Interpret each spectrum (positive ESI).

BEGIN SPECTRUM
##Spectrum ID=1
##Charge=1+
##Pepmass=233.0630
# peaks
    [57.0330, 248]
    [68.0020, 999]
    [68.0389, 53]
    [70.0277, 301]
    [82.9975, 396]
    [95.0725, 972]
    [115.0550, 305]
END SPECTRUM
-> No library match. Formula: undetermined. Small ions: 115.0550 C9H7+, 70.0277 C3H4NO+, 57.0330 C3H5O+. Eluted at 0.6 min.

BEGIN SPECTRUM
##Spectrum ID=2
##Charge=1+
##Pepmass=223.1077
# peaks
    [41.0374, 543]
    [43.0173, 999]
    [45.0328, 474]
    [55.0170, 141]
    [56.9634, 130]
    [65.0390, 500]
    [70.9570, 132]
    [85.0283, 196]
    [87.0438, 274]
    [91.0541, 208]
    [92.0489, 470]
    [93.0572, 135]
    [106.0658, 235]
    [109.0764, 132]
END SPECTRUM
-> Ion formula probably C11H15N2O3+. Estimated probability 0.67. Eluted at 0.8 min.
Annotated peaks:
m/z 41.0374 C3H5+
m/z 43.0173 C2H3O+
m/z 45.0328 C2H5O+
m/z 55.0170 C3H3O+
m/z 65.0390 C5H5+
m/z 85.0283 C4H5O2+
m/z 87.0438 C4H7O2+
m/z 91.0541 C7H7+
m/z 92.0489 C6H6N+
m/z 93.0572 C6H7N+•
m/z 106.0658 C7H8N+
m/z 109.0764 C6H9N2+

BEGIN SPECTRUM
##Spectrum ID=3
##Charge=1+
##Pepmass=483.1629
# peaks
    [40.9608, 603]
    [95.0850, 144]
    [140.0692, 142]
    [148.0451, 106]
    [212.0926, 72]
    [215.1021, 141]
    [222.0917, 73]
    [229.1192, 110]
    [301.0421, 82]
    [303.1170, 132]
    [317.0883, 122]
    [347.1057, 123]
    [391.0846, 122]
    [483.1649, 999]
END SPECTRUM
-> Ion formula probably C21H32KO10+. This ion alone may not settle the call. Eluted at 0.9 min.

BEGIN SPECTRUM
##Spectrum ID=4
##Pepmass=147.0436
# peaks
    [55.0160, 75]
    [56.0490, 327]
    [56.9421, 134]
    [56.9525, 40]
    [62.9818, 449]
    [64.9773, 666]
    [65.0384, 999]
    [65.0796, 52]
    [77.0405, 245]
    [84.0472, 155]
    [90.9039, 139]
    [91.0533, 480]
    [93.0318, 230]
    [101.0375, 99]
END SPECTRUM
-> Composition C9H7O2+; not identified further. Much of the strong signal is not assigned to this ion. Eluted at 1.2 min.

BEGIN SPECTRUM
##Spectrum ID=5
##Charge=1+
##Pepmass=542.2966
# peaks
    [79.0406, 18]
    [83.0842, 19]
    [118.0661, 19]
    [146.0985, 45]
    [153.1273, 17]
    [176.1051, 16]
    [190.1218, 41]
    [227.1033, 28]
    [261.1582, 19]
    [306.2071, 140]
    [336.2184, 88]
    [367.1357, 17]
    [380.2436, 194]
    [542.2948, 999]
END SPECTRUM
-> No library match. Formula: undetermined. Neutral losses: C6H10O5 to 380.2436. Small ions: 83.0842 C6H11+. Eluted at 1.4 min.

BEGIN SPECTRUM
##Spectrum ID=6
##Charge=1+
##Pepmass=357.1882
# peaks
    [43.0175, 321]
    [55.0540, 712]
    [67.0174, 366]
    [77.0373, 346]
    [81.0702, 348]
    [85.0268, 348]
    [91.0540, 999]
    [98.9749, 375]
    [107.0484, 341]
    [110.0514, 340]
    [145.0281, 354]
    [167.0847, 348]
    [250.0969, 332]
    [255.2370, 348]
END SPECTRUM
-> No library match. Formula: undetermined. Small ions: 91.0540 C7H7+, 81.0702 C6H9+, 55.0540 C4H7+, 43.0175 C2H3O+. Possible markers: 91.0540 (benzyl or tropylium). Eluted at 1.4 min.

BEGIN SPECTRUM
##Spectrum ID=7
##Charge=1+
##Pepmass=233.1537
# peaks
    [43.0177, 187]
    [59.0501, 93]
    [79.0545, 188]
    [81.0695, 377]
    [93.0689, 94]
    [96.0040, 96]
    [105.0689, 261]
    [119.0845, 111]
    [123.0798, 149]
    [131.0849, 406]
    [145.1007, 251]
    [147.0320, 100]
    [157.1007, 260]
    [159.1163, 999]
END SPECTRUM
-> Ion C15H21O2+, likely [M+H]+ of C15H20O2; structure open. Estimated probability 0.84. Eluted at 1.5 min.
Annotated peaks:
m/z 43.0177 C2H3O+
m/z 59.0501 C3H7O+
m/z 79.0545 C6H7+
m/z 81.0695 C6H9+
m/z 93.0689 C7H9+
m/z 105.0689 C8H9+
m/z 119.0845 C9H11+
m/z 123.0798 C8H11O+
m/z 131.0849 C10H11+
m/z 145.1007 C11H13+ loss of C4H8O2
m/z 157.1007 C12H13+ loss of C3H8O2
m/z 159.1163 C12H15+ loss of C3H6O2

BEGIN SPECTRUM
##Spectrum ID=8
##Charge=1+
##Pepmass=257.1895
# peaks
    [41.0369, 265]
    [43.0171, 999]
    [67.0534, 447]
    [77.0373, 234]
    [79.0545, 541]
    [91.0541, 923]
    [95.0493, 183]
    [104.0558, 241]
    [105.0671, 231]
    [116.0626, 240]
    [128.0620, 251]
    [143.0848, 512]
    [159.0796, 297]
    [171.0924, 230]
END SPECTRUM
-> Ion formula probably C18H25O+. Estimated probability 0.82. Eluted at 2.1 min.
Annotated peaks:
m/z 43.0171 C2H3O+
m/z 67.0534 C5H7+
m/z 77.0373 C6H5+
m/z 79.0545 C6H7+
m/z 91.0541 C7H7+
m/z 95.0493 C6H7O+
m/z 116.0626 C9H8+•
m/z 128.0620 C10H8+•
m/z 143.0848 C11H11+
m/z 159.0796 C11H11O+ loss of C7H14

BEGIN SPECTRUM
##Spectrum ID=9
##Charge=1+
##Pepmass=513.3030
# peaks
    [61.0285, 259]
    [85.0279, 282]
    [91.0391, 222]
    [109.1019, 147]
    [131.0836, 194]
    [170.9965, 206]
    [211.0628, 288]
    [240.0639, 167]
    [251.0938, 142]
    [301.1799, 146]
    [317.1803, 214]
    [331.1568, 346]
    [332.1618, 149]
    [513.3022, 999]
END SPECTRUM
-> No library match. Formula: undetermined. Small ions: 109.1019 C8H13+, 91.0391 C3H7O3+, 85.0279 C4H5O2+, 61.0285 C2H5O2+. Eluted at 2.5 min.

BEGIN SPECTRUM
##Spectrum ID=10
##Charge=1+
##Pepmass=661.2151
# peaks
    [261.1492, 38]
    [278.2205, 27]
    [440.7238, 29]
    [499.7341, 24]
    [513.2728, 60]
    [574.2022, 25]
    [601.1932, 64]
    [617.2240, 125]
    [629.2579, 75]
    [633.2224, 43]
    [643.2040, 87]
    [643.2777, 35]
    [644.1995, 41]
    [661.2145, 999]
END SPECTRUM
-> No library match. Formula: undetermined. Neutral losses: H2O to 643.2040, CO2 to 617.2240, C2H4O2 to 601.1932. Eluted at 2.6 min.

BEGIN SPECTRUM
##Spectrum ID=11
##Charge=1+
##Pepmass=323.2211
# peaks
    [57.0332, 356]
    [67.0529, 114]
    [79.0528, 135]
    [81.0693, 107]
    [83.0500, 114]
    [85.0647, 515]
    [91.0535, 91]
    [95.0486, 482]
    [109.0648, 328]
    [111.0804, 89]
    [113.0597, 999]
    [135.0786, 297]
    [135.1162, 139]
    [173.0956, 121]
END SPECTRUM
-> Tentatively the lipid FA 18:4;O2 methyl ester (C19H30O4, [M+H]+). Estimated probability 0.51. Eluted at 2.6 min.
Annotated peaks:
m/z 57.0332 C3H5O+
m/z 67.0529 C5H7+
m/z 79.0528 C6H7+
m/z 81.0693 C6H9+
m/z 83.0500 C5H7O+
m/z 85.0647 C5H9O+
m/z 91.0535 C7H7+
m/z 95.0486 C6H7O+
m/z 109.0648 C7H9O+
m/z 111.0804 C7H11O+
m/z 113.0597 C6H9O2+
m/z 135.1162 C10H15+
m/z 173.0956 C12H13O+

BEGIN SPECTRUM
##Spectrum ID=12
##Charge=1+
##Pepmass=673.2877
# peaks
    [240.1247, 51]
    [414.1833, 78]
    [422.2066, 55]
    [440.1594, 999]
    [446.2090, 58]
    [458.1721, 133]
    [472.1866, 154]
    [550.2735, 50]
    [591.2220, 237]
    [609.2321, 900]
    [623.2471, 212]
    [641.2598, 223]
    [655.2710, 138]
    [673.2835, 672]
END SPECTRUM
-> Ion formula probably C36H41N4O9+. This scan alone may not settle the call. Estimated probability 0.68. Eluted at 2.6 min.
Annotated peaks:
m/z 422.2066 C24H28N3O4+
m/z 440.1594 C26H22N3O4+
m/z 458.1721 C26H24N3O5+
m/z 472.1866 C27H26N3O5+
m/z 591.2220 C34H31N4O6+ loss of C2H10O3
m/z 609.2321 C34H33N4O7+ loss of C2H8O2
m/z 623.2471 C35H35N4O7+ loss of CH6O2
m/z 641.2598 C35H37N4O8+ loss of CH4O
m/z 655.2710 C36H39N4O8+ loss of H2O
m/z 673.2835 C36H41N4O9+ (precursor)

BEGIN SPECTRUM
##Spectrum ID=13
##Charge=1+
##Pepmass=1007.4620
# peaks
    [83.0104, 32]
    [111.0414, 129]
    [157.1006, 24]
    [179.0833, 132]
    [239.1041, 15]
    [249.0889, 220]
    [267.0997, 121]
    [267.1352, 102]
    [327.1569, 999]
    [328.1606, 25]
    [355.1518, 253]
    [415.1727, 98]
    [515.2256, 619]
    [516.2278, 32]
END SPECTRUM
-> Ion formula probably C52H72NaO18+. Estimated probability 0.85. Eluted at 2.7 min.
Annotated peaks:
m/z 111.0414 C4H8NaO2+

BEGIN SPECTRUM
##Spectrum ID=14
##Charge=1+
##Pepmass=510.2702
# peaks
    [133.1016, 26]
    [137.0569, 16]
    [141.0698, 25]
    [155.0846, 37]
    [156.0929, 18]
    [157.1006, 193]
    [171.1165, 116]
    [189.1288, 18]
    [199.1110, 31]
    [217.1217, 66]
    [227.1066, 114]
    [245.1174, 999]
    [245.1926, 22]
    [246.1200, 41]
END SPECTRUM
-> Ion C26H40NO9+, likely [M+NH4]+ of C26H36O9; structure open. Estimated probability 0.83. Eluted at 2.7 min.
Annotated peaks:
m/z 157.1006 C12H13+
m/z 171.1165 C13H15+
m/z 217.1217 C14H17O2+
m/z 227.1066 C15H15O2+
m/z 245.1174 C15H17O3+

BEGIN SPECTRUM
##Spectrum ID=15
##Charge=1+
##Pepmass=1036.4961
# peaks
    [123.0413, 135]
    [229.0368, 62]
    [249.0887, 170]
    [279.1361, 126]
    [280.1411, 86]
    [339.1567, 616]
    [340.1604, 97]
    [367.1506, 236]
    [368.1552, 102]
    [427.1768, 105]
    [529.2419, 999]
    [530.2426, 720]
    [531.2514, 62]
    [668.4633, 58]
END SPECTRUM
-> Composition C54H76NaO18+; not identified further. What was isolated is the M+1 isotope of that ion. Eluted at 2.9 min.

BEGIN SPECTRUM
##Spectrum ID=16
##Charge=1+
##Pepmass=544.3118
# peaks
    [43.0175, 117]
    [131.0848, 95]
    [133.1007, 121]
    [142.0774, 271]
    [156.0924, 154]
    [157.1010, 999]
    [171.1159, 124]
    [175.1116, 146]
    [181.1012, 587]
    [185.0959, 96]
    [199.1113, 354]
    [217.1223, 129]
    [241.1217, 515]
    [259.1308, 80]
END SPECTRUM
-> Ion C27H46NO10+, likely [M+NH4]+ of C27H42O10; structure open. Estimated probability 0.78. Eluted at 2.9 min.
Annotated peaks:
m/z 43.0175 C2H3O+
m/z 131.0848 C10H11+
m/z 133.1007 C10H13+
m/z 142.0774 C11H10+•
m/z 156.0924 C12H12+•
m/z 157.1010 C12H13+
m/z 171.1159 C13H15+
m/z 175.1116 C12H15O+
m/z 181.1012 C14H13+
m/z 185.0959 C13H13O+
m/z 199.1113 C14H15O+
m/z 217.1223 C14H17O2+
m/z 241.1217 C16H17O2+
m/z 259.1308 C16H19O3+

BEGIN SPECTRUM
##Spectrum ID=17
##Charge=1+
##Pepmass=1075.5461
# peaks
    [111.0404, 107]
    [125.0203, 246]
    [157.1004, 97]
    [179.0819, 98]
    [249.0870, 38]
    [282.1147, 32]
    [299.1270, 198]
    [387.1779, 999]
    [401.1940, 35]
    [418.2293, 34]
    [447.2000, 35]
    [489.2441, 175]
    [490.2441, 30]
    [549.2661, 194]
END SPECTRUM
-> Ion formula probably C54H84NaO20+. Estimated probability 0.83. Eluted at 3.0 min.
Annotated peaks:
m/z 111.0404 C4H8NaO2+
m/z 125.0203 C4H6NaO3+
m/z 157.1004 C12H13+
m/z 299.1270 C18H19O4+

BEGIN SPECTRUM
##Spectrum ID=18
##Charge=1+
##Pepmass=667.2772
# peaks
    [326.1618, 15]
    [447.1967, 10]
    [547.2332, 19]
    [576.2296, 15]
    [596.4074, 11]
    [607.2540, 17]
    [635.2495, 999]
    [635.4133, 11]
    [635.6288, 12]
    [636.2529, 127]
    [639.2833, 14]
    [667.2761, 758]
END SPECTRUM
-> Ion formula probably C37H39N4O8+. Estimated probability 0.51. Eluted at 3.2 min.
Annotated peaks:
m/z 635.2495 C36H35N4O7+ loss of CH4O
m/z 667.2761 C37H39N4O8+ (precursor)

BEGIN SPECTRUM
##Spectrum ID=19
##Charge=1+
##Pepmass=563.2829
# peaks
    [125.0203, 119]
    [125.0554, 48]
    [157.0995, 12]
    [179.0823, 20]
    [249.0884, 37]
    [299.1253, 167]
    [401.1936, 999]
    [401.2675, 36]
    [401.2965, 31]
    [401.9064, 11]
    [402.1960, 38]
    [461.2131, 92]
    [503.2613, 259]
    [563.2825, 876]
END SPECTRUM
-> Ion formula probably C28H44NaO10+. Estimated probability 0.51. Eluted at 3.2 min.
Annotated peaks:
m/z 125.0203 C4H6NaO3+
m/z 401.1936 C21H30NaO6+
m/z 563.2825 C28H44NaO10+ (precursor)

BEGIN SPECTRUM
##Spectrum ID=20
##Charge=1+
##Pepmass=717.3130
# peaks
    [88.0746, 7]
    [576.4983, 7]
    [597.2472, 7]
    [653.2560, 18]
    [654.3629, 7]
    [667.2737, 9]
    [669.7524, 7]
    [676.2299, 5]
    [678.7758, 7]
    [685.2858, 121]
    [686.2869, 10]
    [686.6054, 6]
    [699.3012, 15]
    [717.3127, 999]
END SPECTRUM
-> Ion formula probably C38H45N4O10+. Estimated probability 0.71. Eluted at 4.0 min.
Annotated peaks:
m/z 88.0746 C4H10NO+
m/z 653.2560 C36H37N4O8+ loss of C2H8O2
m/z 667.2737 C37H39N4O8+ loss of CH6O2
m/z 685.2858 C37H41N4O9+ loss of CH4O
m/z 699.3012 C38H43N4O9+ loss of H2O
m/z 717.3127 C38H45N4O10+ (precursor)
Candidates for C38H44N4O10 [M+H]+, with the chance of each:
COC(=O)CCc1c(CC(=O)OC)c2cc3nc(cc4nc(cc5[nH]c(cc1[nH]2)c(CCC(=O)OC)c5CC(=O)OC)C(C)(O)C4(C)O)C(C)=C3C 0.24
COC(=O)CCc1c(CC(=O)OC)c2cc3nc(cc4[nH]c(cc5nc(cc1[nH]2)C(O)(CCC(=O)OC)C5(O)CC(=O)OC)c(C)c4C)C(C)=C3C 0.10
C=CC1=C(C)C(=CC2=NC(=C3c4[nH]c(Cc5[nH]c(C=O)c(C)c5CCO)c(C)c4C(=O)C3C(=O)OC)C(CCC(=O)OCC(O)CO)C2C)NC1=O (in silico) 0.03
something else 0.63

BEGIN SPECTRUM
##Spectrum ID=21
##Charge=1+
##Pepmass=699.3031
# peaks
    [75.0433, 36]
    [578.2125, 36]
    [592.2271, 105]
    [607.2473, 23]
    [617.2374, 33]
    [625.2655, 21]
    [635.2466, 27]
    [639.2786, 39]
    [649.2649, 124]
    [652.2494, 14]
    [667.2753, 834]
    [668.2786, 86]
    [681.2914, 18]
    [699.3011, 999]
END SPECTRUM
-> Ion C38H43N4O9+, likely [M+H]+ of C38H42N4O9; structure open. This scan alone may not settle the call. Estimated probability 0.80. Eluted at 4.2 min.
Annotated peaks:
m/z 75.0433 C3H7O2+
m/z 639.2786 C36H39N4O7+ loss of C2H4O2
m/z 649.2649 C37H37N4O7+ loss of CH6O2
m/z 667.2753 C37H39N4O8+ loss of CH4O
m/z 699.3011 C38H43N4O9+ (precursor)
Candidates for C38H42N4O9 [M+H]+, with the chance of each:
COC(=O)CCC1=C(CC(=O)OC)c2cc3[nH]c(cc4nc(cc5[nH]c(cc1n2)c(CCC(=O)OC)c5CC(=O)OC)C(C)(C)C4=O)c(C)c3C 0.09
COC(=O)CCC1=C(CC(=O)OC)c2cc3[nH]c(cc4nc(cc5[nH]c(cc1n2)c(CCC(=O)OC)c5CC(=O)OC)C(=O)C4(C)C)c(C)c3C 0.05
something else 0.86

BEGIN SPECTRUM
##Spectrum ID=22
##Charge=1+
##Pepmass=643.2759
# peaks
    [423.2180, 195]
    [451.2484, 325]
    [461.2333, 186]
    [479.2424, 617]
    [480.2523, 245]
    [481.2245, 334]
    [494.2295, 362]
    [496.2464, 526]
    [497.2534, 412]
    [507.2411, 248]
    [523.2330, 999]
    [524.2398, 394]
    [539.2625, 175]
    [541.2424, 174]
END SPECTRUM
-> Ion formula probably C35H39N4O8+. This spectrum alone may not be enough to confirm it. Estimated probability 0.60. Eluted at 4.5 min.
Annotated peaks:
m/z 480.2523 C32H34NO3+
m/z 496.2464 C32H34NO4+
m/z 541.2424 C31H33N4O5+

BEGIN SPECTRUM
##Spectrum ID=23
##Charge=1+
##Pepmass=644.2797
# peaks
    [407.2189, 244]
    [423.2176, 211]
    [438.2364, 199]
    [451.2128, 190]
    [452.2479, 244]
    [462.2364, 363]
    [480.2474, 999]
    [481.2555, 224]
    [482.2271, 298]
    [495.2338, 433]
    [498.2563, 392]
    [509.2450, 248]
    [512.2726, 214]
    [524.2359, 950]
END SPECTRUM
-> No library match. Formula: undetermined. Neutral losses: C6H10O5 to 482.2271. Eluted at 4.6 min.

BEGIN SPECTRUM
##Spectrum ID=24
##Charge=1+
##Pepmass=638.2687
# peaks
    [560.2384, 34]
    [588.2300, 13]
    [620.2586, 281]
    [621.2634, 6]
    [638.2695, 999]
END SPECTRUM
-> Ion formula probably C36H37N4O7+. What was isolated is the M+1 isotope of that ion. Estimated probability 0.61. Eluted at 4.8 min.

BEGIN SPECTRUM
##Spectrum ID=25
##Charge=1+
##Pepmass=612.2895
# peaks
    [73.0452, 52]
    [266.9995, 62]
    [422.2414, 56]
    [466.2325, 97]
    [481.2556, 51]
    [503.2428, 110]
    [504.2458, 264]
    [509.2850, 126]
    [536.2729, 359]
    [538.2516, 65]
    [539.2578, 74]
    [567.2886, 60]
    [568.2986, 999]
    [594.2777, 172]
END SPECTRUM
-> Composition C35H39N4O6+; not identified further. What was isolated is the M+1 isotope of that ion. Eluted at 4.9 min.

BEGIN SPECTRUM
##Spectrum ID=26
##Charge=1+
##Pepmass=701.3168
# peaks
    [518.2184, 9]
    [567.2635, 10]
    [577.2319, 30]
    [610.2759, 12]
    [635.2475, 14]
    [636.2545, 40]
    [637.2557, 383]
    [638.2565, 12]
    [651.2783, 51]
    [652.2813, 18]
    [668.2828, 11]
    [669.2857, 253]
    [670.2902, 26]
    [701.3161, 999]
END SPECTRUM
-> Ion formula probably C38H45N4O9+. This scan alone may not settle the call. Estimated probability 0.80. Eluted at 5.0 min.
Annotated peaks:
m/z 577.2319 C35H33N2O6+
m/z 637.2557 C37H37N2O8+ loss of CH8N2O
m/z 651.2783 C37H39N4O7+ loss of CH6O2
m/z 669.2857 C37H41N4O8+ loss of CH4O
m/z 701.3161 C38H45N4O9+ (precursor)
Candidates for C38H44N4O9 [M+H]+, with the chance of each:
COC(=O)CCc1c(C)c2cc3nc(cc4nc(cc5[nH]c(cc1[nH]2)c(CCC(=O)OC)c5C)C(C)(CC(=O)OC)C4=O)C(C)(CC(=O)OC)C3 0.15
COC(=O)CCc1c(CC(=O)OC)c2cc3nc(cc4nc(cc5[nH]c(cc1[nH]2)c(CCC(=O)OC)c5CC(=O)OC)C(C)(C)C4O)C(C)=C3C 0.09
COC(=O)CCc1c(CC(=O)OC)c2cc3nc(cc4nc(cc5[nH]c(cc1[nH]2)c(CCC(=O)OC)c5CC(=O)OC)C(O)C4(C)C)C(C)=C3C 0.07
COC(=O)CCC1=C(CC(=O)OC)c2cc3[nH]c(cc4nc(cc5[nH]c(cc1n2)c(CCC(=O)OC)c5CC(=O)OC)C(C)(C)C4O)c(C)c3C 0.04
COC(=O)CCC1=C(CC(=O)OC)c2cc3[nH]c(cc4nc(cc5[nH]c(cc1n2)c(CCC(=O)OC)c5CC(=O)OC)C(O)C4(C)C)c(C)c3C 0.04
something else 0.61

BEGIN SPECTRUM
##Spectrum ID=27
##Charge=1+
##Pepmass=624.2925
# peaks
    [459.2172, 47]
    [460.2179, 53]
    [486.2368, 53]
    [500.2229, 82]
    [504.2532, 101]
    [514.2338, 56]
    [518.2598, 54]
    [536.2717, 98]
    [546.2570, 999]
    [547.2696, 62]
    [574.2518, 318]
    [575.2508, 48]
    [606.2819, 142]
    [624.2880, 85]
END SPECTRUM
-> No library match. Ranked ion formulas (unconfirmed): C30H46N3O9S+ (score 0.10, explains 100%). Neutral losses: H2O to 606.2819. Eluted at 5.6 min.

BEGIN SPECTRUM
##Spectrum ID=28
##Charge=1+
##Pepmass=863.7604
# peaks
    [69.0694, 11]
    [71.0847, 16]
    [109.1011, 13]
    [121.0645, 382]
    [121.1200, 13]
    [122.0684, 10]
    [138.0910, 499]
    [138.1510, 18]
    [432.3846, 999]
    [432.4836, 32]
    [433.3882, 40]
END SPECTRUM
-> [2M+H]+ of C28H49NO2; a weak lead is N-[2-(4-hydroxyphenyl)ethyl]icosanamide, CCCCCCCCCCCCCCCCCCCC(=O)NCCc1ccc(O)cc1 or something close to it. This ion alone may not settle the call. Estimated probability 0.59. Eluted at 6.1 min.
Annotated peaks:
m/z 121.0645 C8H9O+
m/z 138.0910 C8H12NO+
m/z 432.3846 C28H50NO2+

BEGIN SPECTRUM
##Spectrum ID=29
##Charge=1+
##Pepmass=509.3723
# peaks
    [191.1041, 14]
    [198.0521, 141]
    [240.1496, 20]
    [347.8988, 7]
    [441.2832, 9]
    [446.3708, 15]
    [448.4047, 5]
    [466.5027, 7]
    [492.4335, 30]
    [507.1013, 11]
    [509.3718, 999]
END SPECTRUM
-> Ion C30H50N2NaO3+, likely [M+Na]+ of C30H50N2O3; structure open. This ion alone may not settle the call. Estimated probability 0.89. Eluted at 6.3 min.
Annotated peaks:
m/z 191.1041 C10H16NaO2+
m/z 198.0521 C10H9NNaO2+
m/z 240.1496 C17H20O+•
m/z 509.3718 C30H50N2NaO3+ (precursor)

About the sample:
Organism: Thapsia garganica
Preparation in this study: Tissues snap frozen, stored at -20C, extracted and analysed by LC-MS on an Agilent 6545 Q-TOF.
Project: Thapsia Chemical Defense
Tags: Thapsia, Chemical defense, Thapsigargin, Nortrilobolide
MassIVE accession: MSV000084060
